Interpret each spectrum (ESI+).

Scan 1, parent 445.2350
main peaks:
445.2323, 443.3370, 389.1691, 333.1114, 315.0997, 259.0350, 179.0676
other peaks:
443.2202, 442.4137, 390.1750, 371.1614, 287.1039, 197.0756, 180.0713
Tentative composition C20H39NaO7P+. Elutes at 11.8 min.

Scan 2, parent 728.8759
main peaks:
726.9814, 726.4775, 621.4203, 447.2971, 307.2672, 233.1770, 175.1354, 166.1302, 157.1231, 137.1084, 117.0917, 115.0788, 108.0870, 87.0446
Low-mass fragments fit 137.1084 C8H13N2+, 87.0446 C4H7O2+. No formula scored well. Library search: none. Elutes at 10.2 min.

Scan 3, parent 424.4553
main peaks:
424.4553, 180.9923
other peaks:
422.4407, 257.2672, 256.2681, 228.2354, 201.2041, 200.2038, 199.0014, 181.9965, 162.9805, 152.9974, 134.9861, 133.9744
Tentative composition C28H58NO+. This scan alone may not settle the call. Elutes at 10.9 min.

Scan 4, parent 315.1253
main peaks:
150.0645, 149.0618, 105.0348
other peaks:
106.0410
Tentative composition C18H19O5+. Some main peaks are unassigned, so the spectrum may be mixed. Elutes at 9.7 min.

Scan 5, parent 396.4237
main peaks:
396.4229 [C26H54NO+ precursor]
other peaks:
284.2948 [C18H38NO+], 256.2559, 228.2332 [C14H30NO+], 200.2036, 172.1716 [C10H22NO+]
Tentative composition C26H54NO+. Elutes at 10.3 min.
Chance of each structure for C26H53NO [M+H]+: 0.11 N-hexadecyldecanamide, CCCCCCCCCCCCCCCCNC(=O)CCCCCCCCC; 0.05 N-octyloctadecanamide, CCCCCCCCCCCCCCCCCC(=O)NCCCCCCCC; 0.84 other

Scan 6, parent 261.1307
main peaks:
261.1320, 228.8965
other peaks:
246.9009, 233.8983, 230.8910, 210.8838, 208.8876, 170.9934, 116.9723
Likely inorganic or metal-containing ion. This scan alone may not settle the call. Elutes at 12.0 min.

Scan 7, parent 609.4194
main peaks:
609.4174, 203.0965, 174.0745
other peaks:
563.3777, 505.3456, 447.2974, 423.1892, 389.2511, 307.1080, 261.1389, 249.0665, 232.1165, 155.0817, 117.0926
Precursor loses C2H6O to 563.3777. Low-mass fragments fit 117.0926 C6H13O2+. No formula scored well. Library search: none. Elutes at 10.4 min.

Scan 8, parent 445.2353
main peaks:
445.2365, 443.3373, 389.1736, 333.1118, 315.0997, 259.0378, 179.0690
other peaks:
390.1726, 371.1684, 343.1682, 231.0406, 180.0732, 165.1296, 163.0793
Tentative composition C20H39NaO7P+. This ion alone may not settle the call. Elutes at 10.1 min.

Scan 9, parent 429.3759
main peaks:
429.3767 [C29H49O2+ precursor], 205.1247 [C13H17O2+], 191.1086 [C12H15O2+], 177.0924 [C11H13O2+], 166.0962, 165.0925 [C10H13O2+], 163.1134 [C11H15O+], 149.0970 [C10H13O+]
other peaks:
233.1555, 219.1395 [C14H19O2+], 187.1136 [C13H15O+], 177.1279, 164.0844, 137.0973
C29H49O2+; most likely C29H48O2 as [M+H]+. No structure assigned. Elutes at 10.6 min.
Chance of each structure for C29H48O2 [M+H]+: 0.30 C=C(C)CCCC(C)CCCC(C)CCCC1(C)CCc2c(C)c(O)c(C)c(C)c2O1; 0.03 C=C(C)C(CCC(C)CCCC(C)C)CCC1(C)CCc2c(C)c(O)c(C)c(C)c2O1; 0.67 other

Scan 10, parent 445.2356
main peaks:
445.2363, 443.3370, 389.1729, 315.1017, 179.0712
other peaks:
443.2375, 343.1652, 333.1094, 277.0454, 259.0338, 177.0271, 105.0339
Tentative composition C20H39NaO7P+. Some main peaks are unassigned, so the spectrum may be mixed. Elutes at 10.7 min.

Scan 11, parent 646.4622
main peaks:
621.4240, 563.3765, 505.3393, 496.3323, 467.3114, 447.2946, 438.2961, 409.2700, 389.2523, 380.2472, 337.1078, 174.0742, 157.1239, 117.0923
Low-mass fragments fit 157.1239 C9H17O2+. No formula scored well. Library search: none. Elutes at 10.9 min.

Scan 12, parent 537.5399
main peaks:
299.3081 [C18H39N2O+], 283.2840, 282.2818 [C18H36NO+], 281.2979 [C18H37N2+]
other peaks:
537.5355 [C34H69N2O2+ precursor], 489.8046, 426.8003, 381.8050, 336.8010, 309.8175, 300.3117, 284.2898, 280.8710, 115.9689
[M+H]+ of C34H68N2O2; a weak lead is N-[2-(hexadecanoylamino)ethyl]hexadecanamide, CCCCCCCCCCCCCCCC(=O)NCCNC(=O)CCCCCCCCCCCCCCC or something close to it. Elutes at 11.3 min.
Chance of each structure for C34H68N2O2 [M+H]+: 0.65 N-[2-(hexadecanoylamino)ethyl]hexadecanamide, CCCCCCCCCCCCCCCC(=O)NCCNC(=O)CCCCCCCCCCCCCCC; 0.35 other

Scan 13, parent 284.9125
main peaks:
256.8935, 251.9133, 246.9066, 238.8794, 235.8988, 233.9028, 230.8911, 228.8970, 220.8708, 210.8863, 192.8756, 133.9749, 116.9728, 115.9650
Likely inorganic or metal-containing ion. Elutes at 10.7 min.

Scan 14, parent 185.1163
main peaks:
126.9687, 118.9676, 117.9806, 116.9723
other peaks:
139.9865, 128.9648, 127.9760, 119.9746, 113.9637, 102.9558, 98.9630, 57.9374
Likely inorganic or metal-containing ion. Elutes at 11.1 min.

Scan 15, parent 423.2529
main peaks:
199.0024, 180.9913 [C4H6O6P+], 162.9799 [C4H4O5P+], 152.9969, 134.9845 [C3H4O4P+]
other peaks:
421.2290, 420.4235, 321.1426, 237.0540 [C8H14O6P+], 163.0775, 106.9925, 89.0617
C20H40O7P+; most likely C20H39O7P as [M+H]+. No structure assigned. This scan alone may not settle the call. Elutes at 10.4 min.
Chance of each structure for C20H39O7P [M+H]+: 0.30 dibutyl 2-dibutoxyphosphorylbutanedioate, CCCCOC(=O)CC(C(=O)OCCCC)P(=O)(OCCCC)OCCCC; 0.11 (1,4-dioctoxy-1,4-dioxobutan-2-yl)phosphonic acid, CCCCCCCCOC(=O)CC(C(=O)OCCCCCCCC)P(=O)(O)O; 0.59 other

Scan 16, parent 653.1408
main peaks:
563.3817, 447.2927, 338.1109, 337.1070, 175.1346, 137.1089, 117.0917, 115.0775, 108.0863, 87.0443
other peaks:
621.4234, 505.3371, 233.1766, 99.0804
Low-mass fragments fit 137.1089 C8H13N2+, 87.0443 C4H7O2+. No formula scored well. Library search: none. Elutes at 11.2 min.

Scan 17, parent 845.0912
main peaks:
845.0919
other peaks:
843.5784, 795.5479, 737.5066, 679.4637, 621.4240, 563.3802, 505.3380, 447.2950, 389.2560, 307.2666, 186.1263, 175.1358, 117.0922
No formula scored well. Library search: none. Elutes at 10.0 min.

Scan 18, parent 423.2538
main peaks:
256.2623, 228.2344, 200.2044, 199.0021, 180.9907 [C4H6O6P+], 162.9816, 152.9960 [C3H6O5P+], 134.9875
other peaks:
421.2415, 421.2096, 257.2667, 201.2056, 146.9813
Tentatively dibutyl 2-dibutoxyphosphorylbutanedioate, CCCCOC(=O)CC(C(=O)OCCCC)P(=O)(OCCCC)OCCCC (C20H39O7P, [M+H]+). This ion alone may not settle the call. Elutes at 10.8 min.

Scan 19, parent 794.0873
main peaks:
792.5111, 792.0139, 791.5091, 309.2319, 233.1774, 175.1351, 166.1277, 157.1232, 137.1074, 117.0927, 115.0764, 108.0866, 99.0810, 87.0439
Low-mass fragments fit 117.0927 C6H13O2+, 87.0439 C4H7O2+. No formula scored well. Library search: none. Elutes at 9.8 min.

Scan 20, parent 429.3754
main peaks:
429.3792, 205.1247 [C13H17O2+], 191.1073 [C12H15O2+], 177.0926 [C11H13O2+], 167.0719, 166.0957, 165.0924 [C10H13O2+], 163.1134 [C11H15O+], 149.0980 [C10H13O+]
other peaks:
427.3066, 219.1391 [C14H19O2+], 189.1288 [C13H17O+], 151.0751 [C9H11O2+], 137.0957 [C9H13O+]
Tentative composition C29H49O2+. Elutes at 10.2 min.
Chance of each structure: 0.30 Cc1c(C)c2c(c(C)c1O)C=CC(C)(CCCC(C)CCCC(C)CCCC(C)C)O2 as [M+H]+; 0.07 Tocopherylquinone, CC1=C(C)C(=O)C(CCC(C)(O)CCCC(C)CCCC(C)CCCC(C)C)=C(C)C1=O as [M+H-H2O]+; 0.63 other

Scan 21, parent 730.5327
main peaks:
679.4620, 563.3799, 505.3413, 447.2955, 389.2562, 233.1759 [C12H25O4+], 175.1347 [C9H19O3+], 166.1287, 157.1245, 137.1074, 117.0920 [C6H13O2+], 115.0768 [C6H11O2+], 108.0867, 99.0808 [C6H11O+]
Tentative composition C40H77NO8P+. This scan alone may not settle the call. Elutes at 10.1 min.

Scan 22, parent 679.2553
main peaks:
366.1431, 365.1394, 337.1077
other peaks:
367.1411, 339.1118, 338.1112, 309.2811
Tentative formulas, best first: C40H39O10+, score 0.21. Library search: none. Elutes at 10.2 min.

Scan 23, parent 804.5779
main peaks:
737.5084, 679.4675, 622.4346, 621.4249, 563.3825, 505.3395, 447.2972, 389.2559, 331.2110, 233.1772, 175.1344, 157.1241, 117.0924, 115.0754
Low-mass fragments fit 157.1241 C9H17O2+. No formula scored well. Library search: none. Elutes at 9.8 min.

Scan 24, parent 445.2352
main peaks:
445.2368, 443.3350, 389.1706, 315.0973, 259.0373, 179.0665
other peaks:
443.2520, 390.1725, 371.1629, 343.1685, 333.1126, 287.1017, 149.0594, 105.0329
Tentative composition C20H39NaO7P+. Elutes at 11.2 min.

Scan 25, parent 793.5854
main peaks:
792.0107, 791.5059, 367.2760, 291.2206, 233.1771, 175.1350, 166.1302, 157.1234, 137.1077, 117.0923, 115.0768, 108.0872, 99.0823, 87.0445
Low-mass fragments fit 99.0823 C6H11O+, 87.0445 C4H7O2+. No formula scored well. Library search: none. Elutes at 9.8 min.

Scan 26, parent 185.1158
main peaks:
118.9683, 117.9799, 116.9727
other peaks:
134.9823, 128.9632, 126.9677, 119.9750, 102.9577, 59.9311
Likely inorganic or metal-containing ion. Elutes at 11.6 min.

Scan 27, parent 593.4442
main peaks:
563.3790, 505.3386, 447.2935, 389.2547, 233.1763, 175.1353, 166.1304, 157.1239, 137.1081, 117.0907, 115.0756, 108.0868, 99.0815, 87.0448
Low-mass fragments fit 157.1239 C9H17O2+, 137.1081 C8H13N2+, 87.0448 C4H7O2+. No formula scored well. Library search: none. Elutes at 10.5 min.

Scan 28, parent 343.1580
main peaks:
164.0810, 163.0768 [C10H11O2+], 105.0345 [C7H5O+]
other peaks:
341.3629, 106.0383
[M+H]+ of C20H22O5; a weak lead is Di(propylene glycol) dibenzoate, CC(COCC(C)OC(=O)c1ccccc1)OC(=O)c1ccccc1 or something close to it. This scan alone may not settle the call. Elutes at 9.7 min.
Chance of each structure for C20H22O5 [M+H]+: 0.40 Di(propylene glycol) dibenzoate, CC(COCC(C)OC(=O)c1ccccc1)OC(=O)c1ccccc1; 0.21 2-(2-benzoyloxypropoxy)propyl benzoate, CC(COC(=O)c1ccccc1)OCC(C)OC(=O)c1ccccc1; 0.10 3-(3-benzoyloxypropoxy)propyl benzoate, O=C(OCCCOCCCOC(=O)c1ccccc1)c1ccccc1; 0.04 3-(2-benzoyloxypropoxy)propyl benzoate, CC(COCCCOC(=O)c1ccccc1)OC(=O)c1ccccc1; 0.25 other

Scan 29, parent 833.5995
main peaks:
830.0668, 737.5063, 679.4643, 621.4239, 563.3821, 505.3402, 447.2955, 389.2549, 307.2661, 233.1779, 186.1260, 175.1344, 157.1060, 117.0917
No formula scored well. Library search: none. Elutes at 10.1 min.

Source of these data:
Organism: Homo sapiens
Acquired on: maXis
Study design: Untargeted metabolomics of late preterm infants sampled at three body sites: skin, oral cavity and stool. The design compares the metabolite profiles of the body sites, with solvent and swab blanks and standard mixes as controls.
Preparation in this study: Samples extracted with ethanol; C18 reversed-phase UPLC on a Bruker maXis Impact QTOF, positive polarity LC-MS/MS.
Material: feces
Method: C18 RP-UPLC maXis Impact positive mode
Clinical group: healthy late preterm infant
Accession: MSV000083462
